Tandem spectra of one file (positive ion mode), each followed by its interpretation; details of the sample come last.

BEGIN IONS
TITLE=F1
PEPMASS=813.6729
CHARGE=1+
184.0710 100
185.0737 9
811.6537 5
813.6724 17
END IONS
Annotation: [M+H]+ of SM 42:2;O2, C47H93N2O6P. A better scan would help confirm this. Confidence 0.90. tR 17.3 min. Collision energy 20.
Peak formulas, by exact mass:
813.6724 = precursor
184.0710 = C5H15NO4P+

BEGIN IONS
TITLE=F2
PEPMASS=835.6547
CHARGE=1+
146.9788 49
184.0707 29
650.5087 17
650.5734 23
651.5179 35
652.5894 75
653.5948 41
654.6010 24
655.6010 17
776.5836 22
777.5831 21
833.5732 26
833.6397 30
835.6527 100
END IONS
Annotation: Ion formula probably C47H93N2NaO6P+. A better scan would help confirm this. Confidence 0.86. tR 17.3 min. Collision energy 20.
Peak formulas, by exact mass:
835.6527 = precursor
777.5831 = C43H83N2NaO6P+ (C4H10 lost)
776.5836 = C44H84NNaO6P+ (C3H9N lost)

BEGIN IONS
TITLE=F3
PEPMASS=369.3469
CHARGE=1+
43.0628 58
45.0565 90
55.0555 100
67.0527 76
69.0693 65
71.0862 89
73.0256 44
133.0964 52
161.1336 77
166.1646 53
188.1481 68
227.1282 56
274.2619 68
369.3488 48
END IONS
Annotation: By mass alone: 71.0862 C5H11+, 69.0693 C5H9+, 55.0555 C4H7+. Candidate ion formulas, none certain: C22H45N2O2+ 0.39. tR 17.3 min. Collision energy 20.

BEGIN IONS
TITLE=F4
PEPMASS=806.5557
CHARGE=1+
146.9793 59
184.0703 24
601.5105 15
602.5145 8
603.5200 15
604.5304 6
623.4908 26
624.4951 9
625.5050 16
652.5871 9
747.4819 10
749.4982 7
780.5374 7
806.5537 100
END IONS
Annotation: Neutral losses: C3H9N to 747.4819. tR 17.4 min. Collision energy 20.

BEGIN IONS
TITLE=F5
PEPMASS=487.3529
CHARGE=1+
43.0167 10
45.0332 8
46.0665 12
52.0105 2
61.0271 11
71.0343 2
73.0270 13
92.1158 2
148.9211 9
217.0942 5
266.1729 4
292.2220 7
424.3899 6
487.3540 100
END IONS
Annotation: By mass alone: 73.0270 C3H5O2+, 61.0271 C2H5O2+, 46.0665 C2H8N+, 45.0332 C2H5O+, 43.0167 C2H3O+. Candidate ion formulas, none certain: C26H51N2O4S+ 0.17. tR 17.4 min. Collision energy 20.

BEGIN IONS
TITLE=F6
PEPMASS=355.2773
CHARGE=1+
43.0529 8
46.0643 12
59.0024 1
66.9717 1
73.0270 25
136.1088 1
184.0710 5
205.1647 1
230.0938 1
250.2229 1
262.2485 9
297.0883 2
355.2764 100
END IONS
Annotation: By mass alone: 73.0270 C3H5O2+, 46.0643 C2H8N+, 43.0529 C3H7+. tR 17.4 min. Collision energy 20.

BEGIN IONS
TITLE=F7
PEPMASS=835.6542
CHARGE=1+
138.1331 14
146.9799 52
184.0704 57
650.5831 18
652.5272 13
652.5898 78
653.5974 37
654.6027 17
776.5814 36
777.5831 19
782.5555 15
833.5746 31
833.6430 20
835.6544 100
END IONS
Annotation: Ion formula probably C47H93N2NaO6P+. A better scan would help confirm this. Confidence 0.84. tR 17.4 min. Collision energy 20.
Peak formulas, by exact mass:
835.6544 = precursor
777.5831 = C43H83N2NaO6P+ (C4H10 lost)
776.5814 = C44H84NNaO6P+ (C3H9N lost)

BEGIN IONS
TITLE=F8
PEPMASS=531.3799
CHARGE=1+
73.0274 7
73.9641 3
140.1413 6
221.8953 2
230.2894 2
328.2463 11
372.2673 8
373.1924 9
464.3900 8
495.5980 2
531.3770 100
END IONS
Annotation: By mass alone: 140.1413 C9H18N+, 73.0274 C3H5O2+. Candidate ion formulas, none certain: C28H55N2O5S+ 0.09. tR 17.4 min. Collision energy 20.

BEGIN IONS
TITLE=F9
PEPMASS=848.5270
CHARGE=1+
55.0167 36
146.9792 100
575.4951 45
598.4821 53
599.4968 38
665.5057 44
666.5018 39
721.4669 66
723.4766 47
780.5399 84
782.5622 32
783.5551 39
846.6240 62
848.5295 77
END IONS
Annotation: By mass alone: 55.0167 C3H3O+. tR 17.4 min. Collision energy 20.

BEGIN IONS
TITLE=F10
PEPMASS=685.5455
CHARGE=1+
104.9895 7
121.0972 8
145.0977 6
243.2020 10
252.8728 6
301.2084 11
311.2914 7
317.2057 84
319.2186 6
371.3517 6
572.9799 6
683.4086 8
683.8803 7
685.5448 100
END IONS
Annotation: Ion C45H74NaO3+, likely [M+Na]+ of C45H74O3; structure open. Class: Steroids and steroid derivatives. A better scan would help confirm this. Confidence 0.76. tR 17.4 min. Collision energy 20.
Peak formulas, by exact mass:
685.5448 = precursor
371.3517 = C23H47O3+
311.2914 = C20H39O2+

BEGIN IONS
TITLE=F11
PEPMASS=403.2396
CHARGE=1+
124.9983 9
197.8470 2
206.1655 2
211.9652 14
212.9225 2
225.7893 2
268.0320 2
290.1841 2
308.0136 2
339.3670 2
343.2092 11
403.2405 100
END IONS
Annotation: Ion formula probably C22H36NaO5+. A better scan would help confirm this. tR 17.4 min. Collision energy 20.

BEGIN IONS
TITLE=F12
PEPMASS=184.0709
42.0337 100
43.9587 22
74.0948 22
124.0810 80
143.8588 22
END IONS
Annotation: Ion formula probably C7H10N3O3+. A better scan would help confirm this. Much of the strong signal is not assigned to this ion. tR 17.4 min. Collision energy 20.

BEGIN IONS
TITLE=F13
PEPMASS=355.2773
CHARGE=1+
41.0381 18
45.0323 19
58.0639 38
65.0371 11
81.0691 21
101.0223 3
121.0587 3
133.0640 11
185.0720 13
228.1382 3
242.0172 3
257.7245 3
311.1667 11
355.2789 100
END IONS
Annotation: By mass alone: 58.0639 C3H8N+, 45.0323 C2H5O+, 41.0381 C3H5+. tR 17.4 min. Collision energy 20.

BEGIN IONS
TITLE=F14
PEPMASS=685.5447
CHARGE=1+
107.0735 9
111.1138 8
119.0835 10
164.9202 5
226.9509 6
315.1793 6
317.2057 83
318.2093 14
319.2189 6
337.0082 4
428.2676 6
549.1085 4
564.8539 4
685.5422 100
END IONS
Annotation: Ion C45H74NaO3+, likely [M+Na]+ of C45H74O3; structure open. Class: Steroids and steroid derivatives. A better scan would help confirm this. Confidence 0.76. tR 17.4 min. Collision energy 20.
Peak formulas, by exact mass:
685.5422 = precursor
319.2189 = C18H32NaO3+

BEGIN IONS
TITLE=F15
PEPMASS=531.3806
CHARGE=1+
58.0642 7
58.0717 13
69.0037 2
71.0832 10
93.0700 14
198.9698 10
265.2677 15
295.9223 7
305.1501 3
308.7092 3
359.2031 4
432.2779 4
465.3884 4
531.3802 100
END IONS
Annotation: By mass alone: 93.0700 C7H9+, 58.0642 C3H8N+. tR 17.4 min. Collision energy 20.

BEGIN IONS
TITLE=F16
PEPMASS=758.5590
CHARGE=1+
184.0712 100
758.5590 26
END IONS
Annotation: Probably PC 34:2, C42H80NO8P, as [M+H]+. A better scan would help confirm this. Confidence 0.84. tR 17.4 min. Collision energy 20.
Peak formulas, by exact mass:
758.5590 = precursor
184.0712 = C5H15NO4P+

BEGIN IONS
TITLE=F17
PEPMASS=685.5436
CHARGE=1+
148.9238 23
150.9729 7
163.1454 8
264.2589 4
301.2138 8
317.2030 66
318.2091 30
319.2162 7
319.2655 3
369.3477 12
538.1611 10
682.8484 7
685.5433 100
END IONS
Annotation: Ion formula probably C45H74NaO3+. A better scan would help confirm this. Much of the strong signal is not assigned to this ion. tR 17.4 min. Collision energy 20.

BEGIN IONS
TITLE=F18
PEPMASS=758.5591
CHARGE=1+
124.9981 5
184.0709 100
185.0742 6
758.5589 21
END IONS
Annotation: Probably PC 34:2, C42H80NO8P, as [M+H]+. A better scan would help confirm this. Confidence 0.83. tR 17.4 min. Collision energy 20.
Peak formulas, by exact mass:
758.5589 = precursor
184.0709 = C5H15NO4P+
124.9981 = C2H6O4P+

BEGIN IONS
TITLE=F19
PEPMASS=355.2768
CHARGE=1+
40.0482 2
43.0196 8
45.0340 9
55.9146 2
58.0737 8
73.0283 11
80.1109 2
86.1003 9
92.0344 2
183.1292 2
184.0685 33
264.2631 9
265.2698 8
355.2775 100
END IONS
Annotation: By mass alone: 73.0283 C3H5O2+, 45.0340 C2H5O+. tR 17.4 min. Collision energy 20.

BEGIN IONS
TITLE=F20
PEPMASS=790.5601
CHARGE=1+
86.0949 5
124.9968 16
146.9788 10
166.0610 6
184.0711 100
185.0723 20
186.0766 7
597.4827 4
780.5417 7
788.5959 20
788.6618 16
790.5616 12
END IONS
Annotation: Ion formula probably C42H81NO10P+. A better scan would help confirm this. Confidence 0.79. tR 17.4 min. Collision energy 20.
Peak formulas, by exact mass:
790.5616 = precursor
184.0711 = C5H15NO4P+
166.0610 = C5H13NO3P+
86.0949 = C5H12N+

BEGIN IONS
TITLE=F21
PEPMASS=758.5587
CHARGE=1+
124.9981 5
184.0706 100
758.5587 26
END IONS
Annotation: Probably PC 34:2, C42H80NO8P, as [M+H]+. A better scan would help confirm this. Confidence 0.87. tR 17.4 min. Collision energy 20.
Peak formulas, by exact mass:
758.5587 = precursor
184.0706 = C5H15NO4P+
124.9981 = C2H6O4P+

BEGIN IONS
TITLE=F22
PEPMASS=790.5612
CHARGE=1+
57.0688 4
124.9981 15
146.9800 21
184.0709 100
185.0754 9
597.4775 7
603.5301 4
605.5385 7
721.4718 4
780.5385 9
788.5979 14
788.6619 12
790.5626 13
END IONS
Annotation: Ion formula probably C42H81NO10P+. A better scan would help confirm this. Confidence 0.77. tR 17.4 min. Collision energy 20.
Peak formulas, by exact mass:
790.5626 = precursor
184.0709 = C5H15NO4P+
124.9981 = C2H6O4P+
57.0688 = C4H9+

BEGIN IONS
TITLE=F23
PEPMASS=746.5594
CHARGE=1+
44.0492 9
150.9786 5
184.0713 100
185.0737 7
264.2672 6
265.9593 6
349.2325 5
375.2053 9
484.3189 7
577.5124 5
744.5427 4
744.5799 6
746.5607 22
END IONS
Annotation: Ion formula probably C41H81NO8P+. Confidence 0.75. tR 17.4 min. Collision energy 20.
Peak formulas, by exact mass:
746.5607 = precursor
349.2325 = C21H33O4+
264.2672 = C18H34N+
184.0713 = C5H15NO4P+
150.9786 = C3H4O5P+
44.0492 = C2H6N+

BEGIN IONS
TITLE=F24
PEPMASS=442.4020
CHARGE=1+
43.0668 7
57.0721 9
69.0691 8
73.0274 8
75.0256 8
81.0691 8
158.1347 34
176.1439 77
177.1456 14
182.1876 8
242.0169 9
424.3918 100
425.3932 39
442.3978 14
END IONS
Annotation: Neutral losses: H2O to 424.3918. By mass alone: 73.0274 C3H5O2+, 69.0691 C5H9+. tR 17.4 min. Collision energy 20.

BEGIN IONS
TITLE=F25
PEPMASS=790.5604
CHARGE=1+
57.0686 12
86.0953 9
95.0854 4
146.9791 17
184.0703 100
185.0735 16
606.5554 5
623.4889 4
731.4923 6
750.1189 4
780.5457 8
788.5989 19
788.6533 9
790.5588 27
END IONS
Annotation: Ion formula probably C42H81NO10P+. A better scan would help confirm this. Confidence 0.80. tR 17.4 min. Collision energy 20.
Peak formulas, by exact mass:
790.5588 = precursor
606.5554 = C35H77NO4P+
184.0703 = C5H15NO4P+
95.0854 = C7H11+
86.0953 = C5H12N+
57.0686 = C4H9+

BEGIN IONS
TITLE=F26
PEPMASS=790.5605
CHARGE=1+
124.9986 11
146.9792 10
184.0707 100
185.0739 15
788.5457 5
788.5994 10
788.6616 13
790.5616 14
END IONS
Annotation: Ion C42H81NO10P+, likely [M+H]+ of C42H80NO10P; structure open. Class: Glycerophospholipids. Confidence 0.87. tR 17.4 min. Collision energy 20.
Peak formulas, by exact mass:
790.5616 = precursor
184.0707 = C5H15NO4P+
124.9986 = C2H6O4P+

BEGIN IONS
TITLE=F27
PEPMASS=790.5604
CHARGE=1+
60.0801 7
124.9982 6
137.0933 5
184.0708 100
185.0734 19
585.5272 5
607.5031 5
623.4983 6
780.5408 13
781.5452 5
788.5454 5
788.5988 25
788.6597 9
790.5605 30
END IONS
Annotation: Ion formula probably C42H81NO10P+. A better scan would help confirm this. Confidence 0.80. tR 17.4 min. Collision energy 20.
Peak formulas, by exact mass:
790.5605 = precursor
184.0708 = C5H15NO4P+
124.9982 = C2H6O4P+
60.0801 = C3H10N+

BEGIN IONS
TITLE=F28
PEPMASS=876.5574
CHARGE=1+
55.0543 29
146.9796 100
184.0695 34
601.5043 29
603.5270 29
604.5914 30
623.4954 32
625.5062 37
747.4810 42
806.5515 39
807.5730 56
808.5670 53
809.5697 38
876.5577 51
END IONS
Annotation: By mass alone: 55.0543 C4H7+. tR 17.5 min. Collision energy 20.

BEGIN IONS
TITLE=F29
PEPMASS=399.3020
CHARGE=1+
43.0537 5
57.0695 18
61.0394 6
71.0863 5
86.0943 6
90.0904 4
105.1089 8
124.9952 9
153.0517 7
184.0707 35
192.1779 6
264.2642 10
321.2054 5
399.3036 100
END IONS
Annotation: By mass alone: 90.0904 C4H12NO+, 86.0943 C5H12N+, 71.0863 C5H11+, 57.0695 C4H9+, 43.0537 C3H7+. tR 17.5 min. Collision energy 20.

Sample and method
Sample origin: Homo sapiens
Acquired on: Bruker TIMS tof MS
Preparation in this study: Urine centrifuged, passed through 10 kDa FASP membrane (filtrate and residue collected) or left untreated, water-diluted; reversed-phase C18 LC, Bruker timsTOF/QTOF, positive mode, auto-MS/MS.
Sample metadata: material: urine; extract: FASP filtrate; chromatography: Reversed phase; Bruker Intensity Solo 1.8 C18-2 (2.1 × 100 mm 1.8 μm 90 Å); factor: Metabolite peak Area; sample source: Urine
Project: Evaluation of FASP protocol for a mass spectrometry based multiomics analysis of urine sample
